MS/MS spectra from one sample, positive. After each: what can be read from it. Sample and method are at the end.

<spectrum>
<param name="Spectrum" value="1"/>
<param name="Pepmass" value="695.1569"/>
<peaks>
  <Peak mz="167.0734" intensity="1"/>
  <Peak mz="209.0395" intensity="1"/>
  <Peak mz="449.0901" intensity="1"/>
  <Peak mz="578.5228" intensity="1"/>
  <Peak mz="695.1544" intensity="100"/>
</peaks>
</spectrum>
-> [M+K]+ of C29H36O17; a weak lead is CC(=O)OCC1OC(OC2(COC(C)=O)OC(CO)C(O)C2OC(=O)C=Cc2ccc(O)cc2)C(O)C(OC(C)=O)C1OC(C)=O or something close to it. Another ion of the same compound would help confirm this. (p = 0.52). Elutes at 0.3 min. Collision energy 20.

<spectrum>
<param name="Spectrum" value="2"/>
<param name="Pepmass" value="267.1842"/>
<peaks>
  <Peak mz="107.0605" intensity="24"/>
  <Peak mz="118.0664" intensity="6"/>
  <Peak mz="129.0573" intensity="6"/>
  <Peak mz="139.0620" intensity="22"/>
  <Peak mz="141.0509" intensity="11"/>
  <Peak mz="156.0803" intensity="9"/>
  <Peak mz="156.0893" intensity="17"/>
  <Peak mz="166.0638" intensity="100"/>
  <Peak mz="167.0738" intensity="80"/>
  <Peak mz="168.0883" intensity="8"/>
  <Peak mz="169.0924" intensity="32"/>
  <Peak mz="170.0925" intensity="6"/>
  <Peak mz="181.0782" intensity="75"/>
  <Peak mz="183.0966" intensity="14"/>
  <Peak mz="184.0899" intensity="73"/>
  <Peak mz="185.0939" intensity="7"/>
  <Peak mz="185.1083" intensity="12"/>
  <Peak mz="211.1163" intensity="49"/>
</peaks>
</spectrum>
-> Tentative composition C18H23N2+. Some main peaks are unassigned, so the spectrum may be mixed. Elutes at 0.8 min. Collision energy 20.

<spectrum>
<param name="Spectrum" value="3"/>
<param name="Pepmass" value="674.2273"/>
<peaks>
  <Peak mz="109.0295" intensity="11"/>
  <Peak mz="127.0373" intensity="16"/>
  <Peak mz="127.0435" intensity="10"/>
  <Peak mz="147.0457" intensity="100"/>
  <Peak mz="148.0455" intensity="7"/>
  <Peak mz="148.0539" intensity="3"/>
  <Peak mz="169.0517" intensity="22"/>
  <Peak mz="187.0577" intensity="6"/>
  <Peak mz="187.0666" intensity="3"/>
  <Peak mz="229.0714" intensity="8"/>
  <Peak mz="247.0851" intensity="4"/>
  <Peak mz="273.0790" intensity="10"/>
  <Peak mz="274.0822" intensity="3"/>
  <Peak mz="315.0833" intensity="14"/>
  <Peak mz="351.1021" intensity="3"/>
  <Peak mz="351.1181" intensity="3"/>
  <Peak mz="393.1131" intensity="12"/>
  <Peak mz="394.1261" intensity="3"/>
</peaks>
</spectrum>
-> Composition C29H40NO17+; not identified further. Some main peaks are unassigned, so the spectrum may be mixed. Elutes at 0.3 min. Collision energy 20.

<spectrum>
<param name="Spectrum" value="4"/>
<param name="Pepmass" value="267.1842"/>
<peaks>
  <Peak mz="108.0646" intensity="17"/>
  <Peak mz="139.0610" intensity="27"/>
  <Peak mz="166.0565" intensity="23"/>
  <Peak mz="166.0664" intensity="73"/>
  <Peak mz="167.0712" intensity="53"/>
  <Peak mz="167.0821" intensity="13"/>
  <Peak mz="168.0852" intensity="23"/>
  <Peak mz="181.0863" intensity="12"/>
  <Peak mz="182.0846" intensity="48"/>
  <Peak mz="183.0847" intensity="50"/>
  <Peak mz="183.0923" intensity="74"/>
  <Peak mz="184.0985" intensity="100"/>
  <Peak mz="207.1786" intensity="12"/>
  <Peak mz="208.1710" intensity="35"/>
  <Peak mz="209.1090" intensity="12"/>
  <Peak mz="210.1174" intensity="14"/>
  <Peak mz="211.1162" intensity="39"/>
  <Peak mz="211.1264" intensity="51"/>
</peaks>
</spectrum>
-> Composition C18H23N2+; not identified further. A better scan would help confirm this. Some main peaks are unassigned, so the spectrum may be mixed. Elutes at 0.8 min. Collision energy 20.

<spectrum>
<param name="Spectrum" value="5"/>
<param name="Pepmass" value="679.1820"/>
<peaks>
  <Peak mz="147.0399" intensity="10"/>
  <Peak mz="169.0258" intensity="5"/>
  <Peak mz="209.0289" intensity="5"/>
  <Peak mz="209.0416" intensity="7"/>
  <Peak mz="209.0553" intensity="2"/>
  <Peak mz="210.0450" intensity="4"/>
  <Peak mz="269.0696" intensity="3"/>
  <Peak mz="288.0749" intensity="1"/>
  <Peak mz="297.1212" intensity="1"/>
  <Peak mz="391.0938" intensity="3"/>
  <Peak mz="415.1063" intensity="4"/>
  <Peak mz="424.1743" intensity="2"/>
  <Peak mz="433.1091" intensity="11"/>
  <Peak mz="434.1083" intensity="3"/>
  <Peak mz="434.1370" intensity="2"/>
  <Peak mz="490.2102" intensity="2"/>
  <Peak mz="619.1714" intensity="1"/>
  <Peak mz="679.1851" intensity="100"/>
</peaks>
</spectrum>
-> Ion C29H36NaO17+, likely [M+Na]+ of C29H36O17; structure open. Class: Carboxylic acids and derivatives. (p = 0.90). Elutes at 0.3 min. Collision energy 20.
Chance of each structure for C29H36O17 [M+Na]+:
1,6,2',6'-O-Tetraacetyl-3-O-trans-p-coumaroylsucrose, CC(=O)OCC1OC(OC2(COC(C)=O)OC(COC(C)=O)C(O)C2OC(=O)C=Cc2ccc(O)cc2)C(OC(C)=O)C(O)C1O, p=9%
CC(=O)OCC1OC(OC2(COC(C)=O)OC(COC(C)=O)C(O)C2OC(=O)C=Cc2ccc(O)cc2)C(O)C(OC(C)=O)C1O (in silico), p=4%
CC(=O)OCC1OC(CO)(OC2OC(COC(C)=O)C(OC(C)=O)C(O)C2OC(C)=O)C(OC(=O)C=Cc2ccc(O)cc2)C1O, p=4%
something else, p=83%
Peak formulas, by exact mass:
169.0258 = C9H6NaO2+
209.0289 = C6H9O8+
209.0416 = C8H10NaO5+
288.0749 = C17H13NaO3+•
424.1743 = C21H28O9+•
433.1091 = C19H22NaO10+
434.1083 = C17H22O13+•
679.1851 = precursor

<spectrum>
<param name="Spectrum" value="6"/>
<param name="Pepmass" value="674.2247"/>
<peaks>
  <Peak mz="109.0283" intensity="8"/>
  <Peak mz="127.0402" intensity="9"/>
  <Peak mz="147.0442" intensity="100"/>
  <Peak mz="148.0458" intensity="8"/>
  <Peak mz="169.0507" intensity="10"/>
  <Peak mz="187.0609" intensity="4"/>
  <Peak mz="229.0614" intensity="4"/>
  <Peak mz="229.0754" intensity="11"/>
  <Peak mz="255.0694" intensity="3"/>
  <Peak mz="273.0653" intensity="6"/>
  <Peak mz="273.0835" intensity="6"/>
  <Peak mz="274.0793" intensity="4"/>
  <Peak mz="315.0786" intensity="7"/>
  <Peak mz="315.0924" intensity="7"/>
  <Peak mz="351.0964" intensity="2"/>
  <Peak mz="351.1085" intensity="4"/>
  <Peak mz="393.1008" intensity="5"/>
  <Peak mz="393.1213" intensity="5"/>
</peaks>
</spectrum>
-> [M+NH4]+ of C29H36O17; a weak lead is CC(=O)OCC1OC(OC2(COC(C)=O)OC(CO)C(O)C2OC(=O)C=Cc2ccc(O)cc2)C(O)C(OC(C)=O)C1OC(C)=O or something close to it. Class: Carboxylic acids and derivatives. (p = 0.52). Elutes at 0.4 min. Collision energy 20.
Peak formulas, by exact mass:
109.0283 = C6H5O2+
147.0442 = C9H7O2+
169.0507 = C8H9O4+
273.0835 = C8H17O10+
315.0924 = C10H19O11+
351.1085 = C17H19O8+
393.1008 = C15H21O12+
393.1213 = C12H25O14+

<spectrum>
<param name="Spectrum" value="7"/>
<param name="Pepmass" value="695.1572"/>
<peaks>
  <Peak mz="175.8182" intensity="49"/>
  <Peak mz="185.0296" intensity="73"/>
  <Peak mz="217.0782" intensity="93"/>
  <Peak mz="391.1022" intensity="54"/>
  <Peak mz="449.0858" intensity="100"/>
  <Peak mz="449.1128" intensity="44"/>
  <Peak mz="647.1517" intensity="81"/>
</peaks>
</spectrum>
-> [M+K]+ of C29H36O17; a weak lead is CC(=O)OCC1OC(OC2(COC(C)=O)OC(CO)C(O)C2OC(=O)C=Cc2ccc(O)cc2)C(O)C(OC(C)=O)C1OC(C)=O or something close to it. Class: Carboxylic acids and derivatives. Another ion of the same compound would help confirm this. (p = 0.52). Elutes at 0.3 min. Collision energy 20.
Peak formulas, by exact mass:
185.0296 = C4H9O8+
449.0858 = C19H22KO10+

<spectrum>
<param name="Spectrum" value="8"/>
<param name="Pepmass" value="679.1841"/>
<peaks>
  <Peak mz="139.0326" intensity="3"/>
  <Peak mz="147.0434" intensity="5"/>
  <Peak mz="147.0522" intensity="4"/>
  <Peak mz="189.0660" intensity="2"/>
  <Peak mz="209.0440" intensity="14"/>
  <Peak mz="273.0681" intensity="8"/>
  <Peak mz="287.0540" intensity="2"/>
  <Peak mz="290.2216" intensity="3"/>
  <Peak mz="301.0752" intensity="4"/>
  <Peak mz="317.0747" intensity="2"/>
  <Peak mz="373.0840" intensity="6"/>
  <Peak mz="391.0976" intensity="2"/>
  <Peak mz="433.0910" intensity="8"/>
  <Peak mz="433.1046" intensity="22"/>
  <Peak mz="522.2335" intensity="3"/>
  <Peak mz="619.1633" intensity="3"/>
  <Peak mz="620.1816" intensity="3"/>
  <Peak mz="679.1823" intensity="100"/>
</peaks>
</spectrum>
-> Tentative composition C29H36NaO17+. Elutes at 0.3 min. Collision energy 20.

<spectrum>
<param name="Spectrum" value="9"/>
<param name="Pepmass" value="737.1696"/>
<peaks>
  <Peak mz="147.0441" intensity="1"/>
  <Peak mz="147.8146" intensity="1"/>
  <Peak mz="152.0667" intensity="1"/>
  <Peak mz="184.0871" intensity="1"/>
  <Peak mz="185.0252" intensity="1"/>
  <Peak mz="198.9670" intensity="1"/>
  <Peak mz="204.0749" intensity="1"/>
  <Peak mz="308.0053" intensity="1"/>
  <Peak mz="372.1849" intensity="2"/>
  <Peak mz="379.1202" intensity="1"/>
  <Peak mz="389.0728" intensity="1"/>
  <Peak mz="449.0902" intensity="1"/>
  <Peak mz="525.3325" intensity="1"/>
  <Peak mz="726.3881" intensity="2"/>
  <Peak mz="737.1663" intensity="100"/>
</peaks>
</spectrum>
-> Composition C31H38KO18+; not identified further. Another ion of the same compound would help confirm this. Elutes at 0.3 min. Collision energy 20.

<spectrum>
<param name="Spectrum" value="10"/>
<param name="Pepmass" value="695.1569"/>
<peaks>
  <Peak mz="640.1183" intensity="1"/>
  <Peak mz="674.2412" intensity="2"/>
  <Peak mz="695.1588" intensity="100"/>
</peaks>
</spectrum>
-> Composition C29H36KO17+; not identified further. Another ion of the same compound would help confirm this. Elutes at 0.3 min. Collision energy 20.

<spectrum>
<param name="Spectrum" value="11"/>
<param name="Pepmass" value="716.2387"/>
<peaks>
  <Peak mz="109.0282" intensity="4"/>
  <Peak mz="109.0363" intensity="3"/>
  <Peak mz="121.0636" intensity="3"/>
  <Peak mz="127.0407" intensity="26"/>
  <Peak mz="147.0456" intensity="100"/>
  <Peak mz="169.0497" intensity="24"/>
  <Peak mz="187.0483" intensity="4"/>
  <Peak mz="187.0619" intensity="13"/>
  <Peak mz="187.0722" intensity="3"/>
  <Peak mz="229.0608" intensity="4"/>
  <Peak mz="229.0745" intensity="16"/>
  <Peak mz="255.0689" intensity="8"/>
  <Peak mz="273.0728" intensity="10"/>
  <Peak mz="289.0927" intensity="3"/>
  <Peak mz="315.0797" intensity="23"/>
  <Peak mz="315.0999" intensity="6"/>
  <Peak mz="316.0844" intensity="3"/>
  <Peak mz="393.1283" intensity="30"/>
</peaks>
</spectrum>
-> Composition C31H42NO18+; not identified further. Class: Carboxylic acids and derivatives. (p = 0.99). Elutes at 0.3 min. Collision energy 20.
Peak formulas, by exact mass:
109.0282 = C6H5O2+
169.0497 = C8H9O4+
187.0619 = C11H9NO2+•
229.0745 = C13H11NO3+•
315.0999 = C21H15O3+
393.1283 = C30H17O+

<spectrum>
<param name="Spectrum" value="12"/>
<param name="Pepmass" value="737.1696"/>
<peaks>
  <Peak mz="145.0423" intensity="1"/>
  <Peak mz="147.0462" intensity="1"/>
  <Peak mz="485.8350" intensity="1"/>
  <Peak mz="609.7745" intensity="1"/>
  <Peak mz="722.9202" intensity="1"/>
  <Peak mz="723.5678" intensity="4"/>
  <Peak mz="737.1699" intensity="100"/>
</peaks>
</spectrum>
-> Composition C31H38KO18+; not identified further. Another ion of the same compound would help confirm this. Elutes at 0.3 min. Collision energy 20.

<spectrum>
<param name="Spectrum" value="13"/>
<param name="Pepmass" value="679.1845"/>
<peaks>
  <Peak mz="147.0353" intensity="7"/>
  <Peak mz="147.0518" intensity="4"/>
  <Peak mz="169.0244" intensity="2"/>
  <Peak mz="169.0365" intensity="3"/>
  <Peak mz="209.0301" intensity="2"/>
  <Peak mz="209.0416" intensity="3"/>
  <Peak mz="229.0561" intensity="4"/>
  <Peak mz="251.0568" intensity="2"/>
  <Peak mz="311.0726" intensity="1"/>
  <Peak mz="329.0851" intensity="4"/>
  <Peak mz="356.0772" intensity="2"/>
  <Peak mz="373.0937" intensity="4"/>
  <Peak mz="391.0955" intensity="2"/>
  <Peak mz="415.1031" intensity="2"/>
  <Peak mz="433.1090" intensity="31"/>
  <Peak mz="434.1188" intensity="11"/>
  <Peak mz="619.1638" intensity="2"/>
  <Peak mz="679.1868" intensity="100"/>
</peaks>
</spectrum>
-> [M+Na]+ of C29H36O17; a weak lead is CC(=O)OCC1OC(OC2(COC(C)=O)OC(CO)C(O)C2OC(=O)C=Cc2ccc(O)cc2)C(O)C(OC(C)=O)C1OC(C)=O or something close to it. Class: Carboxylic acids and derivatives. Another ion of the same compound would help confirm this. (p = 0.52). Elutes at 0.3 min. Collision energy 20.
Peak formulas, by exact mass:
209.0301 = C6H9O8+
209.0416 = C8H10NaO5+
229.0561 = C6H13O9+
251.0568 = C12H11O6+
433.1090 = C19H22NaO10+
619.1638 = C27H32NaO15+ (C2H4O2 lost)
679.1868 = precursor

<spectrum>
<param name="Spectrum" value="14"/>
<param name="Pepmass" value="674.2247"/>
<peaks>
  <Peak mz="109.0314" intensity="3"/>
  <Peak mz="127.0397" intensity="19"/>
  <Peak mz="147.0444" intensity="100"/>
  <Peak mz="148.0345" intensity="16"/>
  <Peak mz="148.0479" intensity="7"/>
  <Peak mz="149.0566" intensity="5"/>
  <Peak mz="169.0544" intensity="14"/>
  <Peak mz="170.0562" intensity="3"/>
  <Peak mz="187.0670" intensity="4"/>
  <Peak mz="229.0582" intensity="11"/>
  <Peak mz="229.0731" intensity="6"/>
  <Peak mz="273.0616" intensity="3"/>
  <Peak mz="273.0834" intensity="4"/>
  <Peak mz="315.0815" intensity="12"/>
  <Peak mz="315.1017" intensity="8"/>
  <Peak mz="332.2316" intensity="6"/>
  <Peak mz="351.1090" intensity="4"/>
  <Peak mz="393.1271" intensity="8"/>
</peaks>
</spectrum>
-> [M+NH4]+ of C29H36O17; a weak lead is CC(=O)OCC1OC(OC2(COC(C)=O)OC(CO)C(O)C2OC(=O)C=Cc2ccc(O)cc2)C(O)C(OC(C)=O)C1OC(C)=O or something close to it. Class: Carboxylic acids and derivatives. (p = 0.52). Elutes at 0.4 min. Collision energy 20.
Peak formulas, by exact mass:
127.0397 = C6H7O3+
147.0444 = C9H7O2+
229.0582 = C9H11NO6+•
315.1017 = C21H15O3+
351.1090 = C17H19O8+

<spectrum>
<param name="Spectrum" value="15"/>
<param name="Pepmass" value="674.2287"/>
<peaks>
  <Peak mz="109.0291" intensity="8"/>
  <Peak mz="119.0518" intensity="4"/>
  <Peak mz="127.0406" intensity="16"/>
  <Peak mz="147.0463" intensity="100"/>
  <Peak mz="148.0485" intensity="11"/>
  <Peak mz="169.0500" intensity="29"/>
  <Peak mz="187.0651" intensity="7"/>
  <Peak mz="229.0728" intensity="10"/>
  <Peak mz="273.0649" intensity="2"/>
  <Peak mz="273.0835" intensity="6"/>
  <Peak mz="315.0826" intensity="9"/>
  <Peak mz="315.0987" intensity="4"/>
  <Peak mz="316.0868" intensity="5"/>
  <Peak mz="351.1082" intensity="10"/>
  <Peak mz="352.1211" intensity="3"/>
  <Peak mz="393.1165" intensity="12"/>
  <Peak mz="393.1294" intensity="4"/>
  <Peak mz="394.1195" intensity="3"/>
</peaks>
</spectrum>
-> Composition C29H40NO17+; not identified further. Some main peaks are unassigned, so the spectrum may be mixed. Elutes at 0.3 min. Collision energy 20.

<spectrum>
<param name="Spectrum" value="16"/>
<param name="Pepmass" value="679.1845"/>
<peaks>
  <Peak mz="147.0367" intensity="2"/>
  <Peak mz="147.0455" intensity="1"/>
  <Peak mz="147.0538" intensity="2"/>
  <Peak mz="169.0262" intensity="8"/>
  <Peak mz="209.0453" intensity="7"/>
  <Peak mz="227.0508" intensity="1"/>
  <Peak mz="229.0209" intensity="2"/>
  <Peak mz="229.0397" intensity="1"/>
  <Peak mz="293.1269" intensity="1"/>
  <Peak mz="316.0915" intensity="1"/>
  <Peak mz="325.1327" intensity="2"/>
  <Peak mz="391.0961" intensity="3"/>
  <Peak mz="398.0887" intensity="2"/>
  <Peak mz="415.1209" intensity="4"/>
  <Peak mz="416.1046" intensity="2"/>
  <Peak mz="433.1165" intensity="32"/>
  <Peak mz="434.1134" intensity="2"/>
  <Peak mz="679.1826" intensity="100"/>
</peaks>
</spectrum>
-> [M+Na]+ of C29H36O17; a weak lead is CC(=O)OCC1OC(OC2(COC(C)=O)OC(CO)C(O)C2OC(=O)C=Cc2ccc(O)cc2)C(O)C(OC(C)=O)C1OC(C)=O or something close to it. Class: Carboxylic acids and derivatives. Another ion of the same compound would help confirm this. (p = 0.52). Elutes at 0.3 min. Collision energy 20.
Peak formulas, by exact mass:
169.0262 = C9H6NaO2+
209.0453 = C10H9O5+
679.1826 = precursor

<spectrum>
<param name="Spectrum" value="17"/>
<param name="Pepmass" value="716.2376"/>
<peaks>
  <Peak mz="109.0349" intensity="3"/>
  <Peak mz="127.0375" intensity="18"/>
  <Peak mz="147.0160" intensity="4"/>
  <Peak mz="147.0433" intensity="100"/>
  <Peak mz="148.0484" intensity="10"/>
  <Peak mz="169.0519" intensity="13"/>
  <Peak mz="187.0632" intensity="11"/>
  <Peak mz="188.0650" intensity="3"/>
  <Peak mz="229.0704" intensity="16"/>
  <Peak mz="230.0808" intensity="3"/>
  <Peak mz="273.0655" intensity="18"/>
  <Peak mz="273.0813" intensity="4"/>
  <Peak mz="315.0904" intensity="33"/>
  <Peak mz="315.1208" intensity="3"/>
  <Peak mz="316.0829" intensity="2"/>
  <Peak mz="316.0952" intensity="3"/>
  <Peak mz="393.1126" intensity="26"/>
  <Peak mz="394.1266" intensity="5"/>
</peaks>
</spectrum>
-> Ion C31H42NO18+, likely [M+NH4]+ of C31H38O18; structure open. Class: Carboxylic acids and derivatives. (p = 0.95). Elutes at 0.4 min. Collision energy 20.
Chance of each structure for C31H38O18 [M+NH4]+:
CC(=O)OCC1OC(OC2(COC(C)=O)OC(COC(=O)C=Cc3ccc(O)cc3)C(OC(C)=O)C2O)C(O)C(OC(C)=O)C1OC(C)=O, p=5%
CC(=O)OCC1OC(OC2(COC(C)=O)OC(COC(C)=O)C(OC(C)=O)C2OC(=O)C=Cc2ccc(O)cc2)C(OC(C)=O)C(O)C1O, p=5%
CC(=O)OCC1OC(OC2(COC(C)=O)OC(COC(C)=O)C(O)C2OC(=O)C=Cc2ccc(O)cc2)C(OC(C)=O)C(OC(C)=O)C1O, p=4%
something else, p=86%
Peak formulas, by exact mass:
147.0433 = C9H7O2+
169.0519 = C11H7NO+•
187.0632 = C11H9NO2+•
229.0704 = C10H13O6+
273.0813 = C8H17O10+
315.0904 = C10H19O11+
393.1126 = C26H17O4+

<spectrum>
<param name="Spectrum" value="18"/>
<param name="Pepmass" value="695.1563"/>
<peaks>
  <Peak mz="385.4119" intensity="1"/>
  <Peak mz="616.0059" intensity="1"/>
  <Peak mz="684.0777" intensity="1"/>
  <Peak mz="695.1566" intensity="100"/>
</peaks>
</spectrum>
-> Composition C29H36KO17+; not identified further. Another ion of the same compound would help confirm this. Elutes at 0.3 min. Collision energy 20.

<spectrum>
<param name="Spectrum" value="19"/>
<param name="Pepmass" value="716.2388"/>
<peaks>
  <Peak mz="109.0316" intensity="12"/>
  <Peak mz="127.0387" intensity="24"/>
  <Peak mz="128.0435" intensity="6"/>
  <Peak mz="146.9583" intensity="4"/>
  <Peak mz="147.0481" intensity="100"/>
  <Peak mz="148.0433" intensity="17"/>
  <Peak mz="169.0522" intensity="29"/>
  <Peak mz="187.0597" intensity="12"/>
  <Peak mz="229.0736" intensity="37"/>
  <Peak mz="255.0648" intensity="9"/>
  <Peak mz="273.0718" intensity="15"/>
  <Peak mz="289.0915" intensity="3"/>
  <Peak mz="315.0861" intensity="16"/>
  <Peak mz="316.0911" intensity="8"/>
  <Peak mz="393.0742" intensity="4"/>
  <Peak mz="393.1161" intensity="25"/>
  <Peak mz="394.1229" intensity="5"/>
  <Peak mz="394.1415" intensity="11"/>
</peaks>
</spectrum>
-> Composition C31H42NO18+; not identified further. Class: Carboxylic acids and derivatives. (p = 0.99). Elutes at 0.4 min. Collision energy 20.
Peak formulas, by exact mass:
127.0387 = C6H7O3+
169.0522 = C11H7NO+•
187.0597 = C8H11O5+
229.0736 = C13H11NO3+•
255.0648 = C15H11O4+
315.0861 = C17H15O6+
393.1161 = C19H21O9+
394.1415 = C23H22O6+•

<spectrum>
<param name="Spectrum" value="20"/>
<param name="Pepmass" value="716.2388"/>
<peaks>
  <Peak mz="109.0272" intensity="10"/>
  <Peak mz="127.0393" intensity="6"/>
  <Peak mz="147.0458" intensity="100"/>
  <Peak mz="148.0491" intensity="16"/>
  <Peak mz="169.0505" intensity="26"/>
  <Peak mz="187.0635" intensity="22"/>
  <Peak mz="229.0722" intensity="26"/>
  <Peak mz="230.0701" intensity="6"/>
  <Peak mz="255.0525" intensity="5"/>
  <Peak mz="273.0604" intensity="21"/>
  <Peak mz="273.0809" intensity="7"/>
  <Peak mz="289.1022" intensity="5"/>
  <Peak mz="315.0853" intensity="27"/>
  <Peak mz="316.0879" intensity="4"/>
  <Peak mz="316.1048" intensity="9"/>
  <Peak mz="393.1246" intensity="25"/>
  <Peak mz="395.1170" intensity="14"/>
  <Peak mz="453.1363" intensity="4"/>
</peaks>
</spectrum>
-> Composition C31H42NO18+; not identified further. Class: Carboxylic acids and derivatives. (p = 0.99). Elutes at 0.4 min. Collision energy 20.
Peak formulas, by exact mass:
127.0393 = C6H7O3+
169.0505 = C8H9O4+
187.0635 = C11H9NO2+•
229.0722 = C10H13O6+
273.0604 = C11H13O8+
273.0809 = C8H17O10+
289.1022 = C23H13+
315.0853 = C17H15O6+
316.1048 = C13H18NO8+
395.1170 = C15H23O12+

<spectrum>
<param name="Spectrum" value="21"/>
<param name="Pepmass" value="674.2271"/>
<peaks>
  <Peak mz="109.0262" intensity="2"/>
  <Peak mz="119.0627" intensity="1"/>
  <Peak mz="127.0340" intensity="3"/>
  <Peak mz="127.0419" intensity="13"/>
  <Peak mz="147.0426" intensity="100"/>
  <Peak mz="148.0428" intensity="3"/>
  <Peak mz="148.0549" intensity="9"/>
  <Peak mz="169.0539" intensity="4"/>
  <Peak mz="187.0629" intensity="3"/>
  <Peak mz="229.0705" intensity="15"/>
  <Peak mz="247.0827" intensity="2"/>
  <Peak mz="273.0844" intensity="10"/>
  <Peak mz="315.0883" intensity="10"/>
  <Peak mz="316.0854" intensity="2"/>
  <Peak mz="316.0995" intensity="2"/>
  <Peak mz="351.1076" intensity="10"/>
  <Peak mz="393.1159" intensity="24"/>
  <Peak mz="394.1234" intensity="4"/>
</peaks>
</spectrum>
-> Composition C29H40NO17+; not identified further. Elutes at 0.4 min. Collision energy 20.

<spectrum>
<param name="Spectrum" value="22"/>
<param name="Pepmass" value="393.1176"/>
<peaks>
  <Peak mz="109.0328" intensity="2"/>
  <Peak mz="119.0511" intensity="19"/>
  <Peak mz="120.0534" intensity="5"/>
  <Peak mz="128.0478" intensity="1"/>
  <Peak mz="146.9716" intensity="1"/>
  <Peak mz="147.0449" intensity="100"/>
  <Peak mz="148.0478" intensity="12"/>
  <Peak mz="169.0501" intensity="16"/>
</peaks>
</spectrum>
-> Tentative composition C19H21O9+. (p = 0.83). Elutes at 0.3 min. Collision energy 20.
Peak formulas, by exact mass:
147.0449 = C9H7O2+
169.0501 = C8H9O4+

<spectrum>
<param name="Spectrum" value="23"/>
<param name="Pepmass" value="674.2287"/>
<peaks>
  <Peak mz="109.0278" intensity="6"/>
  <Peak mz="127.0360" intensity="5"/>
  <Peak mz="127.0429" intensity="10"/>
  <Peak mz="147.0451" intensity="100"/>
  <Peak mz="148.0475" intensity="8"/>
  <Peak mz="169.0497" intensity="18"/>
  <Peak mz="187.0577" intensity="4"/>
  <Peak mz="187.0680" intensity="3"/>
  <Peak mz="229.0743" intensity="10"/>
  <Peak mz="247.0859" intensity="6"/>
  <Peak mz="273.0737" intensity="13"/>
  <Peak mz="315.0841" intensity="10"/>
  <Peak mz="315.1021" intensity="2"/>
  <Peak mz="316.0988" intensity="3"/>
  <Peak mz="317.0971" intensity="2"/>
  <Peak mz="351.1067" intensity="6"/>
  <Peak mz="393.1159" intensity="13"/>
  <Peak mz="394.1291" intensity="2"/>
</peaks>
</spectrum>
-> [M+NH4]+ of C29H36O17; a weak lead is CC(=O)OCC1OC(OC2(COC(C)=O)OC(CO)C(O)C2OC(=O)C=Cc2ccc(O)cc2)C(O)C(OC(C)=O)C1OC(C)=O or something close to it. Class: Carboxylic acids and derivatives. (p = 0.52). Elutes at 0.3 min. Collision energy 20.
Peak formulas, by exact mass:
109.0278 = C6H5O2+
147.0451 = C9H7O2+
169.0497 = C8H9O4+
315.0841 = C17H15O6+
351.1067 = C17H19O8+
393.1159 = C19H21O9+

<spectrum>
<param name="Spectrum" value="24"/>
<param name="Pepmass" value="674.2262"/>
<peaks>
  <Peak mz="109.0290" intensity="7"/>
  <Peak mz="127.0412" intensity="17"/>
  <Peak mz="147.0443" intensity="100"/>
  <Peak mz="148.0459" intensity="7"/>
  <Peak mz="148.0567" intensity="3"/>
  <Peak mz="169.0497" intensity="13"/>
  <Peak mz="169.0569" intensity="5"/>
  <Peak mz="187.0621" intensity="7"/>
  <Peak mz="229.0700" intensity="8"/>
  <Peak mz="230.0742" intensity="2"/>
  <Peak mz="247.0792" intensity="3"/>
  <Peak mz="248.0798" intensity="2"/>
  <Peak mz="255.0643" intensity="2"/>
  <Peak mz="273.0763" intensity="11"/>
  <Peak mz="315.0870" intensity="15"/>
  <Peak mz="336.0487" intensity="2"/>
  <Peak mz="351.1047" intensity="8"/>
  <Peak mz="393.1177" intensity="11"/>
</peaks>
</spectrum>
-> [M+NH4]+ of C29H36O17; a weak lead is CC(=O)OCC1OC(OC2(COC(C)=O)OC(CO)C(O)C2OC(=O)C=Cc2ccc(O)cc2)C(O)C(OC(C)=O)C1OC(C)=O or something close to it. (p = 0.52). Elutes at 0.3 min. Collision energy 20.
Peak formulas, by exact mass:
109.0290 = C6H5O2+
147.0443 = C9H7O2+
169.0497 = C8H9O4+
229.0700 = C10H13O6+
273.0763 = C15H13O5+
315.0870 = C17H15O6+
393.1177 = C19H21O9+

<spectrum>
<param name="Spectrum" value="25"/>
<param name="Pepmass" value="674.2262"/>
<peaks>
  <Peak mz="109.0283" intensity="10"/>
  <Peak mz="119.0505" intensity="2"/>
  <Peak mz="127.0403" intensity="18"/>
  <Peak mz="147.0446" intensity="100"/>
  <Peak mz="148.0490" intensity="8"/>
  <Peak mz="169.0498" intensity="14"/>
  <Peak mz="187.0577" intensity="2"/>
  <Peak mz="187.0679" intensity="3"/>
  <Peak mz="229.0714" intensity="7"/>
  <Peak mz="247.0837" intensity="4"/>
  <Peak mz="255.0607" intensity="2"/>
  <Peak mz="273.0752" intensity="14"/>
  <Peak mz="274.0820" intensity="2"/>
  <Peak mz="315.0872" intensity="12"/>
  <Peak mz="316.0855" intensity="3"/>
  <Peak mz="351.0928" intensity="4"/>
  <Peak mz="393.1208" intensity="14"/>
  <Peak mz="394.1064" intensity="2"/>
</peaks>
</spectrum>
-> [M+NH4]+ of C29H36O17; a weak lead is CC(=O)OCC1OC(OC2(COC(C)=O)OC(CO)C(O)C2OC(=O)C=Cc2ccc(O)cc2)C(O)C(OC(C)=O)C1OC(C)=O or something close to it. (p = 0.52). Elutes at 0.3 min. Collision energy 20.
Peak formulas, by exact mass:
109.0283 = C6H5O2+
147.0446 = C9H7O2+
169.0498 = C8H9O4+
229.0714 = C10H13O6+
273.0752 = C15H13O5+
315.0872 = C17H15O6+
351.0928 = C13H19O11+
393.1208 = C19H21O9+

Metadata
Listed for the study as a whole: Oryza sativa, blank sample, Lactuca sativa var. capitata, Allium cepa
Acquired on: Waters Xevo G2 Q-Tof
Run details: organism: Musa x paradisiaca; tissue: pericarp
Project: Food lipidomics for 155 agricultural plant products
